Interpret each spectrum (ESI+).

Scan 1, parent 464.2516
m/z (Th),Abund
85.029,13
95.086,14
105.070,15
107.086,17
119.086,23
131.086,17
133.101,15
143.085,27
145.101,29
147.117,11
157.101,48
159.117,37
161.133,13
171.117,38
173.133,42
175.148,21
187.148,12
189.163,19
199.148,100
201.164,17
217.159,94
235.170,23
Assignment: Small ions: 173.133 C13H17+, 171.117 C13H15+, 161.133 C12H17+, 159.117 C12H15+, 157.101 C12H13+, 147.117 C11H15+, 145.101 C11H13+, 143.085 C11H11+, 133.101 C10H13+, 131.086 C10H11+, 119.086 C9H11+, 107.086 C8H11+, 105.070 C8H9+, 95.086 C7H11+, 85.029 C4H5O2+. Tentative formulas, best first: C25H35N3NaO4+ 0.09. Retention 205 s.

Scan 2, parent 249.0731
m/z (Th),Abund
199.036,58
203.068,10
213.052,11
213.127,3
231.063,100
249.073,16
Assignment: Tentatively Genipin, COC(=O)C1=COC(O)C2C(CO)=CCC12 (C11H14O5, [M+Na]+). Class: Prenol lipids. (p = 0.58). Retention 199 s.
Chance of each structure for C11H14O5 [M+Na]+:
- Genipin, COC(=O)C1=COC(O)C2C(CO)=CCC12 (0.58)
- COC(=O)C1=C2CCC(C)=C2C(O)OC1O (0.07)
- not listed (0.35)
Annotated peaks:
- 249.073 = precursor
- 231.063 = C11H12NaO4+ (loss of H2O)
- 203.068 = C10H12NaO3+ (loss of CH2O2)

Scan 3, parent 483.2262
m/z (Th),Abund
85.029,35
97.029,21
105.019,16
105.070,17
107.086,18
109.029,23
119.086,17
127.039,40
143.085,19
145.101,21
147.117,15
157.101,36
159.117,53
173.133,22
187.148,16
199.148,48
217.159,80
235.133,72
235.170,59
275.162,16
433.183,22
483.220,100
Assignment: Small ions: 173.133 C13H17+, 159.117 C12H15+, 157.101 C12H13+, 147.117 C11H15+, 145.101 C11H13+, 143.085 C11H11+, 127.039 C6H7O3+, 119.086 C9H11+, 109.029 C6H5O2+, 107.086 C8H11+, 105.070 C8H9+, 105.019 C3H5O4+, 97.029 C5H5O2+, 85.029 C4H5O2+. Retention 218 s.

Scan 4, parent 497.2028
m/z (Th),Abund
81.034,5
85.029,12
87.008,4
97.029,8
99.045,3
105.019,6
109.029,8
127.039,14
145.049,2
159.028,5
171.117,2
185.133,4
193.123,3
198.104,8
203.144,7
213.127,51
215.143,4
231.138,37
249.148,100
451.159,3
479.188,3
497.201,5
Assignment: Ion C24H33O11+, likely [M+H]+ of C24H32O11; structure open. (p = 0.75). Retention 188 s.
Annotated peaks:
- 497.201 = precursor
- 249.148 = C15H21O3+
- 231.138 = C15H19O2+
- 215.143 = C15H19O+
- 213.127 = C15H17O+
- 203.144 = C14H19O+
- 159.028 = C6H7O5+
- 127.039 = C6H7O3+
- 109.029 = C6H5O2+
- 105.019 = C3H5O4+
- 97.029 = C5H5O2+
- 87.008 = C3H3O3+
- 85.029 = C4H5O2+
- 81.034 = C5H5O+

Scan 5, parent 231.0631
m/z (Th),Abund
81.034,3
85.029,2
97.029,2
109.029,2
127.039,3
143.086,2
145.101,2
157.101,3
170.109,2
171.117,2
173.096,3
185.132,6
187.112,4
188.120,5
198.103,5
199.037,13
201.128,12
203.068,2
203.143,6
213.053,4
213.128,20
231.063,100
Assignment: Ion C11H12NaO4+, likely [M+Na]+ of C11H12O4; structure open. Retention 218 s.

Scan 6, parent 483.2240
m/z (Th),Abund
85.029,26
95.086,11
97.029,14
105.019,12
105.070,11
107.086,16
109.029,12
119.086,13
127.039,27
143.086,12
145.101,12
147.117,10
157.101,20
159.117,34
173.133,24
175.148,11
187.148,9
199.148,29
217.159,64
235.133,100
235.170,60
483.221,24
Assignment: Ion formula probably C24H35O10+. A better scan would help confirm this. (p = 0.75). Retention 217 s.
Annotated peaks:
- 483.221 = precursor
- 235.170 = C15H23O2+
- 235.133 = C14H19O3+
- 217.159 = C15H21O+
- 199.148 = C15H19+
- 187.148 = C14H19+
- 175.148 = C13H19+
- 173.133 = C13H17+
- 159.117 = C12H15+
- 157.101 = C12H13+
- 147.117 = C11H15+
- 145.101 = C11H13+
- 143.086 = C11H11+
- 127.039 = C6H7O3+
- 119.086 = C9H11+
- 109.029 = C6H5O2+
- 107.086 = C8H11+
- 105.070 = C8H9+
- 105.019 = C3H5O4+
- 97.029 = C5H5O2+
- 95.086 = C7H11+
- 85.029 = C4H5O2+

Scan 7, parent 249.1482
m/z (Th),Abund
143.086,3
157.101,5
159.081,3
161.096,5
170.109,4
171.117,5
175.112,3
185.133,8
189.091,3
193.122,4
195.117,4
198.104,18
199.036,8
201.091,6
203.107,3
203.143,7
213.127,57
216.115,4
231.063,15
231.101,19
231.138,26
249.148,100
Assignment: Ion C15H21O3+, likely [M+H]+ of C15H20O3; structure open. Class: Indanes. (p = 0.85). Retention 175 s.
Chance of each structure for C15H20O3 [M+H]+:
- CC1=C2C(=CC(C)(C)C2O)C(=O)C(C)(O)C12CC2 (0.30)
- Pterosin A, Cc1cc2c(c(C)c1CCO)C(=O)C(C)(CO)C2 (0.16)
- Cc1cc2c(c(C)c1CCO)C(=O)C(C)(C)C2O (0.14)
- Gloeophyllol C, C=C1c2c(O)c(C)c(CCO)c(C)c2CC1(C)O (0.08)
- Strossmayerin, Cc1c2c(c(O)c3c1CC(C)(CO)C3)COCC2 (0.07)
- not listed (0.25)
Annotated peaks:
- 249.148 = precursor
- 231.138 = C15H19O2+ (loss of H2O)
- 213.127 = C15H17O+ (loss of 2 H2O)
- 203.143 = C14H19O+ (loss of CH2O2)
- 203.107 = C13H15O2+ (loss of C2H6O)
- 201.091 = C13H13O2+ (loss of C2H8O)
- 198.104 = C14H14O+•
- 195.117 = C15H15+ (loss of 3 H2O)
- 193.122 = C12H17O2+ (loss of C3H4O)
- 189.091 = C12H13O2+ (loss of C3H8O)
- 185.133 = C14H17+ (loss of CH2O2 + H2O)
- 175.112 = C12H15O+ (loss of C3H6O2)
- 171.117 = C13H15+ (loss of C2H6O3)
- 161.096 = C11H13O+ (loss of C4H8O2)
- 159.081 = C11H11O+ (loss of C4H10O2)
- 157.101 = C12H13+ (loss of C3H8O3)
- 143.086 = C11H11+ (loss of C4H10O3)

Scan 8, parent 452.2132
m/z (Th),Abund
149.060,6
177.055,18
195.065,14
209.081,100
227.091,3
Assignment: [M+NH4]+ of C19H30O11; a weak lead is 7-O-Ethylmorroniside, CCOC1CC2C(C(=O)OC)=COC(OC3OC(CO)C(O)C(O)C3O)C2C(C)O1 or something close to it. Class: Prenol lipids. (p = 0.51). Retention 171 s.
Chance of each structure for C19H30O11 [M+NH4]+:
- 7-O-Ethylmorroniside, CCOC1CC2C(C(=O)OC)=COC(OC3OC(CO)C(O)C(O)C3O)C2C(C)O1 (0.36)
- Secologanin dimethyl acetal, C=CC1C(OC2OC(CO)C(O)C(O)C2O)OC=C(C(=O)OC)C1CC(OC)OC (0.04)
- CCOC1CC(C)(O)C2C(OC3OC(CO)C(O)C(O)C3O)OC=C(C(=O)OC)C12 (in silico) (0.04)
- CCOC1(C)CC(O)C2C(C(=O)OC)=COC(OC3OC(CO)C(O)C(O)C3O)C21 (in silico) (0.03)
- not listed (0.53)
Annotated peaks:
- 209.081 = C11H13O4+
- 195.065 = C10H11O4+
- 177.055 = C10H9O3+
- 149.060 = C9H9O2+

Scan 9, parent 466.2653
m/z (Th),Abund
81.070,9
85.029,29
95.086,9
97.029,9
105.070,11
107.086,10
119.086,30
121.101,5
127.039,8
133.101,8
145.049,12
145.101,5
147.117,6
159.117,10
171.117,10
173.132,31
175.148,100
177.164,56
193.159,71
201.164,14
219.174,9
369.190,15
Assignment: Ion formula probably C21H40NO10+. (p = 0.59). Retention 181 s.
Annotated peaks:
- 369.190 = C19H29O7+ (loss of C2H11NO3)
- 219.174 = C15H23O+
- 201.164 = C15H21+
- 193.159 = C13H21O+
- 177.164 = C13H21+
- 175.148 = C13H19+
- 173.132 = C13H17+
- 171.117 = C13H15+
- 159.117 = C12H15+
- 147.117 = C11H15+
- 145.101 = C11H13+
- 145.049 = C6H9O4+
- 133.101 = C10H13+
- 127.039 = C6H7O3+
- 121.101 = C9H13+
- 119.086 = C9H11+
- 107.086 = C8H11+
- 105.070 = C8H9+
- 97.029 = C5H5O2+
- 95.086 = C7H11+
- 85.029 = C4H5O2+
- 81.070 = C6H9+

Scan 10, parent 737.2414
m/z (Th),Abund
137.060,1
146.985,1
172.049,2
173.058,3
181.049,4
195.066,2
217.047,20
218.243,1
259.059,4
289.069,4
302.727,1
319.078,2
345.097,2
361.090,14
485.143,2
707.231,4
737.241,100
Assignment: Ion C36H42NaO15+, likely [M+Na]+ of C36H42O15; structure open. (p = 0.77). Retention 213 s.
Annotated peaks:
- 737.241 = precursor
- 707.231 = C35H40NaO14+ (loss of CH2O)
- 485.143 = C23H26NaO10+
- 361.090 = C16H18NaO8+
- 345.097 = C18H17O7+
- 289.069 = C13H14NaO6+
- 259.059 = C12H12NaO5+
- 217.047 = C10H10NaO4+
- 195.066 = C10H11O4+
- 181.049 = C9H9O4+
- 173.058 = C9H10NaO2+
- 137.060 = C8H9O2+

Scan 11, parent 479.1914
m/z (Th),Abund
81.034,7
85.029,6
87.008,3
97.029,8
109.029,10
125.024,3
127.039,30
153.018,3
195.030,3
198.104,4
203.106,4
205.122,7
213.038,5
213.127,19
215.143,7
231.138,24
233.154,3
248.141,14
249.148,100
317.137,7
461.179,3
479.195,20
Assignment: Ion formula probably C24H31O10+. (p = 0.75). Retention 188 s.
Annotated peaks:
- 479.195 = precursor
- 249.148 = C15H21O3+
- 248.141 = C15H20O3+•
- 231.138 = C15H19O2+
- 215.143 = C15H19O+
- 213.127 = C15H17O+
- 205.122 = C13H17O2+
- 127.039 = C6H7O3+
- 109.029 = C6H5O2+
- 97.029 = C5H5O2+
- 85.029 = C4H5O2+
- 81.034 = C5H5O+

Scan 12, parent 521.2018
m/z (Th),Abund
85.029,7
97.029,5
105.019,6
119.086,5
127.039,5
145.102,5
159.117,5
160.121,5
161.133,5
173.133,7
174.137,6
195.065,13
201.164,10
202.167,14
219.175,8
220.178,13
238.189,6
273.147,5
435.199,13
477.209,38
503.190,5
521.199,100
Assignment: Small ions: 173.133 C13H17+, 161.133 C12H17+, 159.117 C12H15+, 145.102 C11H13+, 127.039 C6H7O3+, 119.086 C9H11+, 105.019 C3H5O4+, 97.029 C5H5O2+, 85.029 C4H5O2+. Retention 211 s.

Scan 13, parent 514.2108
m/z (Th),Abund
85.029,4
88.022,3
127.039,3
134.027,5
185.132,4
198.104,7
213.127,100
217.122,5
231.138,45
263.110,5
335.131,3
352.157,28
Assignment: Ion C24H36NO9S+, likely [M+H]+ of C24H35NO9S; structure open. A better scan would help confirm this. (p = 0.80). Retention 184 s.
Annotated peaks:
- 352.157 = C18H26NO4S+ (loss of C6H10O5)
- 263.110 = C15H19O2S+
- 231.138 = C15H19O2+
- 217.122 = C14H17O2+
- 213.127 = C15H17O+
- 185.132 = C14H17+
- 134.027 = C4H8NO2S+

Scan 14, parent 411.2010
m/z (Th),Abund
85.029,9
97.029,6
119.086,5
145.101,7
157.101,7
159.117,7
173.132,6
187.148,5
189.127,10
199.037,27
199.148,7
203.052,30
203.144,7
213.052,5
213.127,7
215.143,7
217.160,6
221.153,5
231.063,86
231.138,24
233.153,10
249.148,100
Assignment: Composition C21H31O8+; not identified further. A better scan would help confirm this. Retention 205 s.

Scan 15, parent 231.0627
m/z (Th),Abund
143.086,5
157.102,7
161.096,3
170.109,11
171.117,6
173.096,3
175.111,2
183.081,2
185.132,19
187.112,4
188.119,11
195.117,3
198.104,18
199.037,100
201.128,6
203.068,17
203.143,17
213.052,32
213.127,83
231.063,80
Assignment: Ion C11H12NaO4+, likely [M+Na]+ of C11H12O4; structure open. Retention 202 s.

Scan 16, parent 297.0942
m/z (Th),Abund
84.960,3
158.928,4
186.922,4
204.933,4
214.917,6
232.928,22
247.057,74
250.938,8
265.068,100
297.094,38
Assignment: Ion formula probably C12H18NaO7+. (p = 0.79). Retention 167 s.
Annotated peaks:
- 297.094 = precursor
- 265.068 = C11H14NaO6+ (loss of CH4O)

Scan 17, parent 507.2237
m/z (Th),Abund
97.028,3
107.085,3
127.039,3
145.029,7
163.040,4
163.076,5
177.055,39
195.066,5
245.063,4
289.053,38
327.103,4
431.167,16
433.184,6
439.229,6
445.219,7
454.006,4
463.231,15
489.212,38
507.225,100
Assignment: Small ions: 127.039 C6H7O3+, 107.085 C8H11+, 97.028 C5H5O2+. Retention 222 s.

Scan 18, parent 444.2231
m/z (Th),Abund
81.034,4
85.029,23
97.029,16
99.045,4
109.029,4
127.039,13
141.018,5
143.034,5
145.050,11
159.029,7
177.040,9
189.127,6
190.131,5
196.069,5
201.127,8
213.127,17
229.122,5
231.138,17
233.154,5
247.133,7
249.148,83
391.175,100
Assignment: Ion C21H34NO9+, likely [M+NH4]+ of C21H30O9; structure open. (p = 0.77). Retention 185 s.
Annotated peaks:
- 391.175 = C21H27O7+ (loss of 2 H2O + NH3)
- 249.148 = C15H21O3+ (loss of C6H13NO6)
- 247.133 = C15H19O3+ (loss of C6H15NO6)
- 233.154 = C15H21O2+
- 231.138 = C15H19O2+
- 213.127 = C15H17O+
- 201.127 = C14H17O+
- 189.127 = C13H17O+
- 177.040 = C6H9O6+
- 159.029 = C6H7O5+
- 145.050 = C6H9O4+
- 143.034 = C6H7O4+
- 141.018 = C6H5O4+
- 127.039 = C6H7O3+
- 109.029 = C6H5O2+
- 99.045 = C5H7O2+
- 97.029 = C5H5O2+
- 85.029 = C4H5O2+
- 81.034 = C5H5O+

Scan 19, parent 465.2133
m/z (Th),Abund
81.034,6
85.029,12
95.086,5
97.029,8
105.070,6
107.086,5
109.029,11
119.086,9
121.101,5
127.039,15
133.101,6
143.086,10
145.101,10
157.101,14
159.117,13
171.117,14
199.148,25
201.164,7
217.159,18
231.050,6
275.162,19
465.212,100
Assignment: Small ions: 171.117 C13H15+, 159.117 C12H15+, 157.101 C12H13+, 145.101 C11H13+, 143.086 C11H11+, 133.101 C10H13+, 127.039 C6H7O3+, 121.101 C9H13+, 119.086 C9H11+, 109.029 C6H5O2+, 107.086 C8H11+, 105.070 C8H9+, 97.029 C5H5O2+, 95.086 C7H11+, 85.029 C4H5O2+, 81.034 C5H5O+. Retention 219 s.

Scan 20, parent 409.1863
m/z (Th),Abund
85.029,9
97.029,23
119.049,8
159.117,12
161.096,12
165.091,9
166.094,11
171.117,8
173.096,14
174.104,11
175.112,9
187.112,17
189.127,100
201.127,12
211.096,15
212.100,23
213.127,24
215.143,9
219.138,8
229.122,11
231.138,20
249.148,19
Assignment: Ion formula probably C21H29O8+. A better scan would help confirm this. (p = 0.74). Retention 198 s.
Annotated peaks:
- 249.148 = C15H21O3+ (loss of C6H8O5)
- 231.138 = C15H19O2+ (loss of C6H10O6)
- 229.122 = C15H17O2+ (loss of C6H12O6)
- 219.138 = C14H19O2+ (loss of C7H10O6)
- 215.143 = C15H19O+ (loss of C6H10O7)
- 213.127 = C15H17O+ (loss of C6H12O7)
- 211.096 = C11H15O4+ (loss of C10H14O4)
- 201.127 = C14H17O+
- 189.127 = C13H17O+
- 187.112 = C13H15O+
- 175.112 = C12H15O+
- 174.104 = C12H14O+•
- 173.096 = C12H13O+
- 171.117 = C13H15+
- 165.091 = C10H13O2+
- 161.096 = C11H13O+
- 159.117 = C12H15+
- 119.049 = C8H7O+
- 97.029 = C5H5O2+
- 85.029 = C4H5O2+

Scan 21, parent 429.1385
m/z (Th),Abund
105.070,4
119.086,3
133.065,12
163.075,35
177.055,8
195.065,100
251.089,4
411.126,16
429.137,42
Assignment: Ion C17H26NaO11+, likely [M+Na]+ of C17H26O11; structure open. A better scan would help confirm this. (p = 0.81). Retention 193 s.
Chance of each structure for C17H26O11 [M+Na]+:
- Ipolamiide, COC(=O)C1=COC(OC2OC(CO)C(O)C(O)C2O)C2C(C)(O)CCC12O (0.12)
- Shanzhiside methyl ester, COC(=O)C1=COC(OC2OC(CO)C(O)C(O)C2O)C2C1C(O)CC2(C)O (0.03)
- COC(=O)C1=COC(OC2OC(CO)C(O)C(O)C2O)C2C(C)C(O)CC12O (0.03)
- not listed (0.82)
Annotated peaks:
- 429.137 = precursor
- 411.126 = C17H24NaO10+ (loss of H2O)
- 195.065 = C10H11O4+
- 177.055 = C10H9O3+
- 163.075 = C10H11O2+
- 133.065 = C9H9O+
- 105.070 = C8H9+

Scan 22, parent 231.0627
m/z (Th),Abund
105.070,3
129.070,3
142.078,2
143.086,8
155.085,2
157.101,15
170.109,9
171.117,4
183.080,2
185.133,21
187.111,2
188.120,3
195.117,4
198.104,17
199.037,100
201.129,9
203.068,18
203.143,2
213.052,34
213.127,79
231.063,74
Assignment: Ion C11H12NaO4+, likely [M+Na]+ of C11H12O4; structure open. A better scan would help confirm this. (p = 0.79). Retention 197 s.
Annotated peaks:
- 231.063 = precursor
- 213.052 = C11H10NaO3+ (loss of H2O)
- 203.068 = C10H12NaO3+ (loss of CO)
- 199.037 = C10H8NaO3+ (loss of CH4O)

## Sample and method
Sample origin: Stachytarpheta cayennensis
Instrument: Q Exactive
Latitude and longitude as deposited: 21.63 N, 158.04 W
Method: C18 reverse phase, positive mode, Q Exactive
Extract: methanol-water (4:1)
Material: plant
Dataset: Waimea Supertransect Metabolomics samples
